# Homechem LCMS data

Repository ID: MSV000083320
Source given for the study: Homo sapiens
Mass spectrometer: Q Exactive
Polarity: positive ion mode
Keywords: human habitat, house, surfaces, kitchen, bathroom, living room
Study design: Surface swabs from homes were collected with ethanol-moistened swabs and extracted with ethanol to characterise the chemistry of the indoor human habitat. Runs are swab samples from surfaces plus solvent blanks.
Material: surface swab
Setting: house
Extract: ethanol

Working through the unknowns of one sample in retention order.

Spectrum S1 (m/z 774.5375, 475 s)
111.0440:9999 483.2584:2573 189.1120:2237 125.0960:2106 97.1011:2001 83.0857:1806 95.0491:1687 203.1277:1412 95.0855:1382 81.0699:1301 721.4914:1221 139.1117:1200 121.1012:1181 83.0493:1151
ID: Small ions: 139.1117 C9H15O+, 125.0960 C8H13O+, 121.1012 C9H13+, 111.0440 C6H7O2+, 97.1011 C7H13+, 95.0855 C7H11+, 95.0491 C6H7O+, 83.0857 C6H11+, 83.0493 C5H7O+, 81.0699 C6H9+. No confident formula. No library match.

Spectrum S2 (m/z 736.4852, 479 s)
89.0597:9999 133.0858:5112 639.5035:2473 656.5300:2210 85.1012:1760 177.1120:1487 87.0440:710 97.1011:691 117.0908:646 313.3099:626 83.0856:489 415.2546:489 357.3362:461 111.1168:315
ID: [M+NH4]+ of C34H70O13S; a weak lead is CCCCCCCCCCCCCCCCOCCOCCOCCOCCOCCOCCOCCOCCOCCOS(=O)(=O)O or something close to it. (p = 0.54).
Possible structures for C34H70O13S [M+NH4]+ (probability): CCCCCCCCCCCCCCCCOCCOCCOCCOCCOCCOCCOCCOCCOCCOS(=O)(=O)O 54%; not listed 46%
Annotated peaks: 639.5035 = C34H71O10+ (H3NO3S lost); 415.2546 = C18H39O10+; 357.3362 = C22H45O3+; 313.3099 = C20H41O2+; 177.1120 = C8H17O4+; 133.0858 = C6H13O3+; 117.0908 = C6H13O2+; 97.1011 = C7H13+; 89.0597 = C4H9O2+; 87.0440 = C4H7O2+; 85.1012 = C6H13+; 83.0856 = C6H11+

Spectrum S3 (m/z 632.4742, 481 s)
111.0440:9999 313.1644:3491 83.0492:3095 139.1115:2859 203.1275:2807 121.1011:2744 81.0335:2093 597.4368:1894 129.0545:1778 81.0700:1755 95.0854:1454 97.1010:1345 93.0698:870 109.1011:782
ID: Best ion formula, uncertain: C34H66NO9+.
Annotated peaks: 597.4368 = C34H61O8+ (H2O + NH3 lost); 313.1644 = C16H25O6+; 203.1275 = C10H19O4+; 139.1115 = C9H15O+; 129.0545 = C6H9O3+; 121.1011 = C9H13+; 111.0440 = C6H7O2+; 109.1011 = C8H13+; 97.1010 = C7H13+; 95.0854 = C7H11+; 93.0698 = C7H9+; 83.0492 = C5H7O+; 81.0700 = C6H9+; 81.0335 = C5H5O+
